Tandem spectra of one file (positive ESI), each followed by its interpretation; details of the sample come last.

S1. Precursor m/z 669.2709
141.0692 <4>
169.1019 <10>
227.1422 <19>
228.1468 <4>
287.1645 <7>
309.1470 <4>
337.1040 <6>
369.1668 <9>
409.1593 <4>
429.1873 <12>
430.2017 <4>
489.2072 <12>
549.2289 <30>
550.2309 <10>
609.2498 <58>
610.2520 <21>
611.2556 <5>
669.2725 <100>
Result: Ion formula probably C30H46NaO15+. A better scan would help confirm this. Confidence 0.70. RT 319 s.
Assigned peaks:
  169.1019 C13H13+
  369.1668 C20H26NaO5+
  409.1593 C13H29O14+
  429.1873 C22H30NaO7+
  489.2072 C24H34NaO9+
  549.2289 C26H38NaO11+
  609.2498 C28H42NaO13+
  669.2725 precursor

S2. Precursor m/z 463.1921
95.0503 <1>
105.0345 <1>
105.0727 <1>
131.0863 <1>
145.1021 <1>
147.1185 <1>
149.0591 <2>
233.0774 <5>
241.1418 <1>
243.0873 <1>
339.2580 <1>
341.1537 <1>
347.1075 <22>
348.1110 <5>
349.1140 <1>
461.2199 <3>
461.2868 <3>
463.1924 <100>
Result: Likely formula C22H32O9 ([M+Na]+, ion C22H32NaO9+). RT 321 s.

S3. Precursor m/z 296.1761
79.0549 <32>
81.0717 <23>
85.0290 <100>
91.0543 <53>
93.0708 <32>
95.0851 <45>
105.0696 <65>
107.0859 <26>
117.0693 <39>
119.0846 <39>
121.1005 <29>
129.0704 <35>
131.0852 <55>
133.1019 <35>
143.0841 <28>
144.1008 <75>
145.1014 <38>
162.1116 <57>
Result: Low-mass fragments fit 81.0717 C6H9+. RT 323 s.

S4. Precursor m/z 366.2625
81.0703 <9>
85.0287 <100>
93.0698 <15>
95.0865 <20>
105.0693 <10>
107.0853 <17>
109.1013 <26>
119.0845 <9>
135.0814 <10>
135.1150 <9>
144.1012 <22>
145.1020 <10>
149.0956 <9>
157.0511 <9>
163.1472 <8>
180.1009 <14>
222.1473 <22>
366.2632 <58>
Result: Ion formula probably C21H36NO4+. Confidence 0.80. RT 325 s.
Assigned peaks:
  81.0703 C6H9+
  85.0287 C4H5O2+
  93.0698 C7H9+
  95.0865 C7H11+
  105.0693 C8H9+
  107.0853 C8H11+
  109.1013 C8H13+
  119.0845 C9H11+
  135.0814 C9H11O+
  144.1012 C7H14NO2+
  149.0956 C10H13O+
  157.0511 C7H9O4+
  163.1472 C12H19+
  180.1009 C10H14NO2+
  366.2632 precursor

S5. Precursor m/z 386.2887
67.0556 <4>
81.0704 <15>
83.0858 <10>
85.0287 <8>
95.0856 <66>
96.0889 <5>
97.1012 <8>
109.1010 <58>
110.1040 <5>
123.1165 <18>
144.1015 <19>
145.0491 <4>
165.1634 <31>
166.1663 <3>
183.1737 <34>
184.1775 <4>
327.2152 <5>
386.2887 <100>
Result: Likely formula C21H39NO5 ([M+H]+, ion C21H40NO5+). Confidence 0.85. RT 326 s.
Assigned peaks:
  67.0556 C5H7+
  81.0704 C6H9+
  83.0858 C6H11+
  85.0287 C4H5O2+
  95.0856 C7H11+
  97.1012 C7H13+
  109.1010 C8H13+
  123.1165 C9H15+
  144.1015 C7H14NO2+
  145.0491 C6H9O4+
  165.1634 C12H21+
  183.1737 C12H23O+
  327.2152 C18H31O5+
  386.2887 precursor

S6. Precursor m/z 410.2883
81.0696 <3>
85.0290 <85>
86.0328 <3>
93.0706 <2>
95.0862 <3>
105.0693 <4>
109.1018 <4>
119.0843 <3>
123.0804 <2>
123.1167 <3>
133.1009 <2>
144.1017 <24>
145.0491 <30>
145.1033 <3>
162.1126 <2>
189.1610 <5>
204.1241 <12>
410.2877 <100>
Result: Tentatively the lipid CAR 16:3;O (C23H39NO5, [M+H]+). Confidence 0.58. RT 328 s.
Assigned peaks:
  85.0290 C4H5O2+
  105.0693 C8H9+
  109.1018 C8H13+
  144.1017 C7H14NO2+
  145.0491 C6H9O4+
  204.1241 C9H18NO4+
  410.2877 precursor

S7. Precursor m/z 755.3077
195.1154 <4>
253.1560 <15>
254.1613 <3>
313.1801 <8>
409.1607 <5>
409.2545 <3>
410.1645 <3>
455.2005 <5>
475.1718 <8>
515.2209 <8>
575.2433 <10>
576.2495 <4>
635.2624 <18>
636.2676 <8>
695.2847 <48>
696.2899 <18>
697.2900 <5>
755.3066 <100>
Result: Precursor loses C2H4O2 to 695.2847, C6H12O6 to 575.2433. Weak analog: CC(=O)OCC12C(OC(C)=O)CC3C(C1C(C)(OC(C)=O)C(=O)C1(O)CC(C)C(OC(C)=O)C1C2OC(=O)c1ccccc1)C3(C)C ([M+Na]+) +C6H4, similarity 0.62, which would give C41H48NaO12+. RT 332 s.

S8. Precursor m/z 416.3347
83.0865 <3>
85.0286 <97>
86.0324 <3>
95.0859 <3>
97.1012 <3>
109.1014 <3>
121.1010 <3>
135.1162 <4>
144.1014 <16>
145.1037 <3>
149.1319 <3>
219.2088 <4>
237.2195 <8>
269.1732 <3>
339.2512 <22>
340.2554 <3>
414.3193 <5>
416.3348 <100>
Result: Probably CAR 16:0;O, C23H45NO5, as [M+H]+. A better scan would help confirm this. Confidence 0.83. RT 336 s.
Assigned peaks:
  85.0286 C4H5O2+
  135.1162 C10H15+
  144.1014 C7H14NO2+
  339.2512 C20H35O4+
  416.3348 precursor

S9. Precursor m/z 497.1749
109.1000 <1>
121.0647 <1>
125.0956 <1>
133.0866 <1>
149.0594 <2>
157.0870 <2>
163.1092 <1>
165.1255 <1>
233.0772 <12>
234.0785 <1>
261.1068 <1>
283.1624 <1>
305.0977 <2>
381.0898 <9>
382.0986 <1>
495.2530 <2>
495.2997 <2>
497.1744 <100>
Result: Likely formula C25H30O9 ([M+Na]+, ion C25H30NaO9+). Class: Benzene and substituted derivatives. Confidence 0.87. RT 338 s.
Assigned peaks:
  133.0866 C6H13O3+
  157.0870 C8H13O3+
  163.1092 C9H16NaO+
  165.1255 C9H18NaO+
  233.0772 C11H14NaO4+
  305.0977 C14H18NaO6+

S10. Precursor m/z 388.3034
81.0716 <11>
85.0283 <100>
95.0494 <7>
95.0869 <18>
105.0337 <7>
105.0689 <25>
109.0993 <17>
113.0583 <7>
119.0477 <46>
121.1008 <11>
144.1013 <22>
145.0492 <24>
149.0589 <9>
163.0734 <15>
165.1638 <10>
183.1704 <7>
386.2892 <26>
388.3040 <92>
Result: Tentatively the lipid CAR 14:0;O (C21H41NO5, [M+H]+). A better scan would help confirm this. Confidence 0.51. RT 338 s.
Assigned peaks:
  81.0716 C6H9+
  85.0283 C4H5O2+
  95.0494 C6H7O+
  95.0869 C7H11+
  105.0337 C7H5O+
  105.0689 C8H9+
  121.1008 C9H13+
  144.1013 C7H14NO2+
  145.0492 C6H9O4+
  149.0589 C9H9O2+
  165.1638 C12H21+
  388.3040 precursor

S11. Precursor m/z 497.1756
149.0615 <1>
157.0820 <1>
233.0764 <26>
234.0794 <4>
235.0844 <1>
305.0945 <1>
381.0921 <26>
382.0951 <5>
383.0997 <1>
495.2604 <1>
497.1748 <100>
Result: Composition C25H30NaO9+; not identified further. A better scan would help confirm this. RT 340 s.

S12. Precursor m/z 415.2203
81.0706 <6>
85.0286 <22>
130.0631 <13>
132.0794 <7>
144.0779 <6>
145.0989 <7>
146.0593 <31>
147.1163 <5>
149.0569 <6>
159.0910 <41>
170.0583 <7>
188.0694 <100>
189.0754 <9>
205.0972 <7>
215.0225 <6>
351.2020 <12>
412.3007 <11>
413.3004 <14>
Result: Likely formula C23H30N2O5 ([M+H]+, ion C23H31N2O5+). A better scan would help confirm this. Confidence 0.85. RT 342 s.
Assigned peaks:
  81.0706 C6H9+
  85.0286 C4H5O2+
  145.0989 C6H13N2O2+
  146.0593 C9H8NO+
  147.1163 C11H15+
  149.0569 C4H9N2O4+
  159.0910 C10H11N2+
  205.0972 C11H13N2O2+

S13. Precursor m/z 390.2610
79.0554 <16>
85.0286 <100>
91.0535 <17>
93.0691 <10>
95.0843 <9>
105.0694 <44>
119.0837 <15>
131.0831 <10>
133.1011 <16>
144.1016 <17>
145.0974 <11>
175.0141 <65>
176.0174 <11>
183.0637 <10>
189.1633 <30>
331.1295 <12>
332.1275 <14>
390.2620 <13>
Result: Likely formula C23H35NO4 ([M+H]+, ion C23H36NO4+). Confidence 0.72. RT 343 s.
Assigned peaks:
  79.0554 C6H7+
  85.0286 C4H5O2+
  91.0535 C7H7+
  93.0691 C7H9+
  95.0843 C7H11+
  105.0694 C8H9+
  133.1011 C10H13+
  144.1016 C7H14NO2+
  189.1633 C14H21+
  390.2620 precursor

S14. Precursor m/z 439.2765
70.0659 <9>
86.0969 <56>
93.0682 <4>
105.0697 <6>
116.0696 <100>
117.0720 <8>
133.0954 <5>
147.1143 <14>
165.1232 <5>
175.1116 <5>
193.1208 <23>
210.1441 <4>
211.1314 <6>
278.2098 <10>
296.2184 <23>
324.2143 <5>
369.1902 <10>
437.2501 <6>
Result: Low-mass fragments fit 116.0696 C5H10NO2+, 86.0969 C5H12N+, 70.0659 C4H8N+. Often a marker: 86.0969 (leucine or isoleucine immonium); isomers are possible. RT 343 s.

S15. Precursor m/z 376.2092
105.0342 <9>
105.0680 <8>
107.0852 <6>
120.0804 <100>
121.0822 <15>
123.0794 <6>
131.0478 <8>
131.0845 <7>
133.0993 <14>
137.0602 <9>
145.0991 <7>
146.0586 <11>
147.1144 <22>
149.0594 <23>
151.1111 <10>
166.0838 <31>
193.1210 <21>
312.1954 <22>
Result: Likely formula C21H29NO5 ([M+H]+, ion C21H30NO5+). Class: Carboxylic acids and derivatives. A better scan would help confirm this. Confidence 0.81. RT 346 s.
Assigned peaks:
  105.0342 C7H5O+
  107.0852 C8H11+
  120.0804 C8H10N+
  123.0794 C8H11O+
  131.0845 C10H11+
  137.0602 C8H9O2+
  149.0594 C9H9O2+
  151.1111 C10H15O+
  193.1210 C12H17O2+
  312.1954 C20H26NO2+

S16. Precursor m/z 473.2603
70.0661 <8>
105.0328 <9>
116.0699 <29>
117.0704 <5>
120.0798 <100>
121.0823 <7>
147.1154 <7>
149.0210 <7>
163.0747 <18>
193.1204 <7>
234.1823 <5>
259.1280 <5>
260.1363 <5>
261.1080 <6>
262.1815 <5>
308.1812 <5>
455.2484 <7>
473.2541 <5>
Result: Low-mass fragments fit 116.0699 C5H10NO2+, 70.0661 C4H8N+. RT 347 s.

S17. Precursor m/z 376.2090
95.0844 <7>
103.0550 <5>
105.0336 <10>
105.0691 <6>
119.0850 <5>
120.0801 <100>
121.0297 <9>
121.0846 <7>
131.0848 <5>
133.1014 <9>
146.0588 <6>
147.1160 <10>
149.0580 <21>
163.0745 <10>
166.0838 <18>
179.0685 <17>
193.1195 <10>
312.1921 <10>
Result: Formula candidates: C16H30N3O7+ (100% of fragment height). RT 348 s.

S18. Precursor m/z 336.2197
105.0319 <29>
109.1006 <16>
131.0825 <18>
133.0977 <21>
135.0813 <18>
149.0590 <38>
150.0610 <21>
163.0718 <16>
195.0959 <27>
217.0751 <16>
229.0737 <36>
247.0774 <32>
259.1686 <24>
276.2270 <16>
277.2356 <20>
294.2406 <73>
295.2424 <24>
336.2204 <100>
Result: Ion formula probably C19H30NO4+. RT 351 s.

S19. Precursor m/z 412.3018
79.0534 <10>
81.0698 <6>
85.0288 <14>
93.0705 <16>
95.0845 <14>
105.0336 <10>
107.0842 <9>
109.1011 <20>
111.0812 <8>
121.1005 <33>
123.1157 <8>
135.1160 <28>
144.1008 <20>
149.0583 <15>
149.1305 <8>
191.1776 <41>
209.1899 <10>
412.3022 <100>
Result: Formula candidates: C22H42N3O2S+ (93% of fragment height). RT 359 s.

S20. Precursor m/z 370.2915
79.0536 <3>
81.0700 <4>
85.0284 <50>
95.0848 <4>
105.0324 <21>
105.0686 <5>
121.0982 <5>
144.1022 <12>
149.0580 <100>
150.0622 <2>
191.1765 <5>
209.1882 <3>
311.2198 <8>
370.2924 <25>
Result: Formula candidates: C20H40N3OS+ (78% of fragment height). RT 359 s.

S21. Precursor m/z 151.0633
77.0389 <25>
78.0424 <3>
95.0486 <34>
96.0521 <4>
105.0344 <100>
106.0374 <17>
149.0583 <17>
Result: Likely formula C6H6N4O ([M+H]+, ion C6H7N4O+). A better scan would help confirm this. Confidence 0.84. RT 362 s.

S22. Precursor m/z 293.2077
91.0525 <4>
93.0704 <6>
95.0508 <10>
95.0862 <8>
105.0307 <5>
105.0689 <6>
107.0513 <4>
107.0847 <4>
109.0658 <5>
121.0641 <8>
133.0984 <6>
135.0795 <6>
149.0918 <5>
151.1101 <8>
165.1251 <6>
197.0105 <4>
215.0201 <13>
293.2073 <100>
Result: Ion formula probably C16H30NaO3+. A better scan would help confirm this. Confidence 0.57. RT 367 s.
Assigned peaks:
  93.0704 C7H9+
  95.0508 C6H7O+
  95.0862 C7H11+
  105.0307 C5H6NaO+
  107.0513 C7H7O+
  109.0658 C7H9O+
  151.1101 C8H16NaO+
  165.1251 C9H18NaO+
  293.2073 precursor

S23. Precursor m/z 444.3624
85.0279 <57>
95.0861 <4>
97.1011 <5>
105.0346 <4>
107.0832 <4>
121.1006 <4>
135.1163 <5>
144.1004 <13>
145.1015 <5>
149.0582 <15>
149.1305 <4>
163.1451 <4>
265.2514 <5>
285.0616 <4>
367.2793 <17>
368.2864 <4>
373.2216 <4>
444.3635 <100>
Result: Low-mass fragments fit 97.1011 C7H13+. Formula candidates: C27H46N3O2+ (78% of fragment height). RT 369 s.

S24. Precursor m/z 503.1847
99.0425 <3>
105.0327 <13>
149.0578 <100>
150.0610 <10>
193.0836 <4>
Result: Formula candidates: C24H33NaO8P+ (100% of fragment height). RT 371 s.

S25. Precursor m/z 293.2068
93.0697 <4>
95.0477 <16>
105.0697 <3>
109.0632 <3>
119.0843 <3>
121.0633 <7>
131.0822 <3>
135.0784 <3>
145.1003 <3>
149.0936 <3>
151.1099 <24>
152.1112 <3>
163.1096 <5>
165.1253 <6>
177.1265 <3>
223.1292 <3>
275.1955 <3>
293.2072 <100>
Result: Ion formula probably C16H30NaO3+. A better scan would help confirm this. Confidence 0.62. RT 374 s.
Assigned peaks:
  109.0632 C5H10NaO+
  121.0633 C6H10NaO+
  135.0784 C7H12NaO+
  149.0936 C8H14NaO+
  151.1099 C8H16NaO+
  163.1096 C9H16NaO+
  165.1253 C9H18NaO+
  177.1265 C10H18NaO+
  223.1292 C11H20NaO3+
  293.2072 precursor

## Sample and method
Organism or sample type: Homo sapiens
Instrument: maXis
Preparation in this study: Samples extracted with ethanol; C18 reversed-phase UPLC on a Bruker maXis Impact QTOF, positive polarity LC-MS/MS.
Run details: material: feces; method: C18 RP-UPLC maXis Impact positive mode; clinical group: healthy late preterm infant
